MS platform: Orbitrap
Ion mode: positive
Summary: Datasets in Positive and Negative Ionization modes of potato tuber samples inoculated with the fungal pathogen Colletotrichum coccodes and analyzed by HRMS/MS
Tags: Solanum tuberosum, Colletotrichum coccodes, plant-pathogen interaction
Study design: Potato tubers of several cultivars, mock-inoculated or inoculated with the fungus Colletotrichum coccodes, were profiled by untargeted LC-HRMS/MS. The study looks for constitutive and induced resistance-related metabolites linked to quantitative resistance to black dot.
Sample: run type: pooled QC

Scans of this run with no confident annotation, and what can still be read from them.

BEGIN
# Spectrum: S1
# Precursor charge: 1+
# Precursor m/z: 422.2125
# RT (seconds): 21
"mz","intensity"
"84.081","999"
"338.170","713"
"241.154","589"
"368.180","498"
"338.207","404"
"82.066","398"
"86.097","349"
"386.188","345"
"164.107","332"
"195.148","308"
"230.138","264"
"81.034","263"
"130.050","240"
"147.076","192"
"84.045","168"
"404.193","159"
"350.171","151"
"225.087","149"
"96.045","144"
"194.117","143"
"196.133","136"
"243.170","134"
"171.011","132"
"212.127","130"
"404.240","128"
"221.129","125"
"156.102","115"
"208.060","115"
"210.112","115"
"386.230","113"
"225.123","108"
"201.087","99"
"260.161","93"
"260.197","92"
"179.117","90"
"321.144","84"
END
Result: Small ions: 147.076 C5H11N2O3+, 130.050 C5H8NO3+, 96.045 C5H6NO+, 86.097 C5H12N+, 84.081 C5H10N+, 84.045 C4H6NO+, 82.066 C5H8N+, 81.034 C5H5O+. Often a marker: 86.097 (leucine or isoleucine immonium), 84.081 (lysine or pipecolate immonium), 84.045 (glutamate or glutamine fragment); isomers are possible.

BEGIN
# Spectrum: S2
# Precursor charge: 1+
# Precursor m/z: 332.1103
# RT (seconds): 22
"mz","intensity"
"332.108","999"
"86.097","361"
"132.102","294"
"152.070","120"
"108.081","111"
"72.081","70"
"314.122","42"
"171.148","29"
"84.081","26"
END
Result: Small ions: 108.081 C7H10N+, 86.097 C5H12N+, 84.081 C5H10N+, 72.081 C4H10N+. Often a marker: 86.097 (leucine or isoleucine immonium); isomers are possible. Formula candidates: C15H19NNaO6+, score 0.25; C10H23NO9P+, score 0.22.

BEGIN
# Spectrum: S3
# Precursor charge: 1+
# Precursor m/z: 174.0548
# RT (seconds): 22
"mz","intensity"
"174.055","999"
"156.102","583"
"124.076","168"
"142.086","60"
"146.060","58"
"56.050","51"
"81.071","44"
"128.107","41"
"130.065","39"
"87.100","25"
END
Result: Assigned ions: 146.060 C9H8NO+, 130.065 C9H8N+. Ion formula probably C10H8NO2+.

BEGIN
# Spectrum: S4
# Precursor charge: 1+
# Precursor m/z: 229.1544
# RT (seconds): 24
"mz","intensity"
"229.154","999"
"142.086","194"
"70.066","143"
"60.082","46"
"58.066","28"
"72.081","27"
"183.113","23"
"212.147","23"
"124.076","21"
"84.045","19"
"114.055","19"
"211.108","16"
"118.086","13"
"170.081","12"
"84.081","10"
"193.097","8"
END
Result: Neutral losses: C2H6O to 183.113. Peaks explained: 142.086 C7H12NO2+, 70.066 C4H8N+, 60.082 C3H10N+, 58.066 C3H8N+. [M]+ of C11H21N2O3; best candidate, uncertain: Tmap, CC(C(=O)N1CCCC1C(=O)[O-])[N+](C)(C)C. Likely class: Carboxylic acids and derivatives. (p = 0.68).
Structure candidates for C11H20N2O3 [M]+, most likely first: 68% Tmap, CC(C(=O)N1CCCC1C(=O)[O-])[N+](C)(C)C; 32% none of these

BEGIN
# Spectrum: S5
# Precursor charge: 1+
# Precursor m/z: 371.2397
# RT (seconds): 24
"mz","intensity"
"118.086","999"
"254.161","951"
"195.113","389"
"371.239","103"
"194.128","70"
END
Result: Small ions: 118.086 C5H12NO2+.

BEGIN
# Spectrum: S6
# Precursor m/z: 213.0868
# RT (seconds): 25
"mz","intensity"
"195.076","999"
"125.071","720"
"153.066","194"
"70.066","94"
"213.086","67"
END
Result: Neutral losses: H2O to 195.076, C2H4O2 to 153.066. Fragments: 195.076 C9H11N2O3+, 153.066 C7H9N2O2+, 125.071 C6H9N2O+. Tentatively O=C(O)CC1NC(=O)C2CCCN2C1=O or a related isomer (C9H12N2O4, [M+H]+). Likely class: Carboxylic acids and derivatives. (p = 0.57).
Structure candidates for C9H12N2O4 [M+H]+, most likely first: 57% O=C(O)CC1NC(=O)C2CCCN2C1=O; 43% none of these

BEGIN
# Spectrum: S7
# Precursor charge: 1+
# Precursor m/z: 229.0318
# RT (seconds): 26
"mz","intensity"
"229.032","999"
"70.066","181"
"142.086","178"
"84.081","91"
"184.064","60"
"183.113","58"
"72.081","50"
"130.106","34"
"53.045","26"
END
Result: No confident match or formula.

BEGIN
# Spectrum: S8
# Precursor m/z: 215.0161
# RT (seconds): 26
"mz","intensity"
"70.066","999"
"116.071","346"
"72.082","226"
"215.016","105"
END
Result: Likely inorganic or metal-containing ion. A better scan would help confirm this. (p = 0.78)

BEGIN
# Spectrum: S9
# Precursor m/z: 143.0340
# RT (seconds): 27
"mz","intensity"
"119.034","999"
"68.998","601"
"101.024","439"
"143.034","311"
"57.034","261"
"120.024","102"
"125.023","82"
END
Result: Neutral losses: C2H2O to 101.024, C3H2O3 to 57.034. Assigned ions: 101.024 C4H5O3+, 68.998 C3HO2+, 57.034 C3H5O+. The ion is C6H7O4+. (p = 0.98)

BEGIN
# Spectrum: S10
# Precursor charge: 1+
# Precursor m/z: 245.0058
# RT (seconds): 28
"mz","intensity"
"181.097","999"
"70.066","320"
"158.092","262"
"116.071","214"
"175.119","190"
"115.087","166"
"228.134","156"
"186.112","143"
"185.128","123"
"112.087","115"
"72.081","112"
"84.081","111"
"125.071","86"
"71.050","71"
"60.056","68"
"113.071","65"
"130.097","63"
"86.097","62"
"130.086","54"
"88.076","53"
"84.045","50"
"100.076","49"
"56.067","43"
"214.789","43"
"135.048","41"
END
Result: Small ions: 84.045 C4H6NO+.

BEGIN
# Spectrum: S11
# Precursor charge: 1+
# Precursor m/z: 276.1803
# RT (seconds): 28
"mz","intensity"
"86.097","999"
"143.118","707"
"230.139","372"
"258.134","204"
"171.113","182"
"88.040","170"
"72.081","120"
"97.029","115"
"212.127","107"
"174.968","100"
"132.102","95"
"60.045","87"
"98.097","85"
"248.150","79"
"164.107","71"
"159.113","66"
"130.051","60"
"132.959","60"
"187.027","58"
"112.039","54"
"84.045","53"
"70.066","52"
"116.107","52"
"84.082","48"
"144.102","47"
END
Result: Neutral losses: C2H6O to 230.139. Ion formula probably C13H26NO5+. The call may need more than this one scan. (p = 0.63)

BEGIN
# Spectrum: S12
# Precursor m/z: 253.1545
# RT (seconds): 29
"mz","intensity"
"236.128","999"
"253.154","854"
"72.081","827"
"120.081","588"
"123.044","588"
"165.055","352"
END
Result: Neutral losses: NH3 to 236.128. Fragments: 236.128 C13H18NO3+, 120.081 C8H10N+, 72.081 C4H10N+. [M+H]+ of C13H20N2O3, probably N-(4-aminobutyl)-3-(3,4-dihydroxyphenyl)propanimidic acid, NCCCCNC(=O)CCc1ccc(O)c(O)c1. Likely class: Phenols. (p = 0.76).
Structure candidates for C13H20N2O3 [M+H]+, most likely first: 76% N-(4-aminobutyl)-3-(3,4-dihydroxyphenyl)propanimidic acid, NCCCCNC(=O)CCc1ccc(O)c(O)c1; 24% none of these

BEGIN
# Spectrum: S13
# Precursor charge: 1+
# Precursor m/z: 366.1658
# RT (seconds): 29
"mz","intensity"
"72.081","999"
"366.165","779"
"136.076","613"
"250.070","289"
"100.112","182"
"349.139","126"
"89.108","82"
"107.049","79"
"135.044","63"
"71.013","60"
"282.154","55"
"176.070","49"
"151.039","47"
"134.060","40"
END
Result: Neutral losses: NH3 to 349.139. Assigned ions: 250.070 C12H12NO5+, 136.076 C8H10NO+, 100.112 C6H14N+, 72.081 C4H10N+. [M+H]+ of C17H23N3O6; best candidate, uncertain: Cathestatin B, NCCCCNC(=O)C(Cc1ccc(O)cc1)NC(=O)C1OC1C(=O)O. Likely class: Carboxylic acids and derivatives. (p = 0.53).
Structure candidates for C17H23N3O6 [M+H]+, most likely first: 53% Cathestatin B, NCCCCNC(=O)C(Cc1ccc(O)cc1)NC(=O)C1OC1C(=O)O; 47% none of these

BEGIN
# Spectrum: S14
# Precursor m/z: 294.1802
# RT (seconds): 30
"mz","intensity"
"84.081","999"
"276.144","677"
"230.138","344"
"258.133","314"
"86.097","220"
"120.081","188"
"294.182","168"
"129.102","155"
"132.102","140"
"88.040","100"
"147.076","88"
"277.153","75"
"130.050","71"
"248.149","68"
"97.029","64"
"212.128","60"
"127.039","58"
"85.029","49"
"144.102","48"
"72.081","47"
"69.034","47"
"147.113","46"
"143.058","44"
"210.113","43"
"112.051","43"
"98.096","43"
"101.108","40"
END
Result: Fragments: 129.102 C6H13N2O+, 120.081 C8H10N+, 86.097 C5H12N+, 84.081 C5H10N+. Ion C15H24N3O3+, likely [M+H]+ of C15H23N3O3; structure open. (p = 0.88).
Structure candidates for C15H23N3O3 [M+H]+, most likely first: 47% Lysylphenylalanine, NCCCCC(N)C(=O)NC(Cc1ccccc1)C(=O)O; 6% phenylalanyllysine, NCCCCC(NC(=O)C(N)Cc1ccccc1)C(=O)O; 47% none of these

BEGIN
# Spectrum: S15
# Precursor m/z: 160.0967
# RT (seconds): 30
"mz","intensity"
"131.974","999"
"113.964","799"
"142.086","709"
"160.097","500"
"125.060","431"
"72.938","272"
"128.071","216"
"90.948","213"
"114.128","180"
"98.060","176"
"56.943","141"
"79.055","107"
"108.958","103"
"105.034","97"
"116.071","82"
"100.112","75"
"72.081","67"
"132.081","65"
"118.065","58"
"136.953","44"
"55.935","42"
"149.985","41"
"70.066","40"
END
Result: Neutral losses: H2O to 142.086, CH4O to 128.071, H2O + NH3 to 125.060. Fragments: 142.086 C7H12NO2+, 128.071 C6H10NO2+, 125.060 C7H9O2+, 98.060 C5H8NO+. Ion formula probably C7H14NO3+.
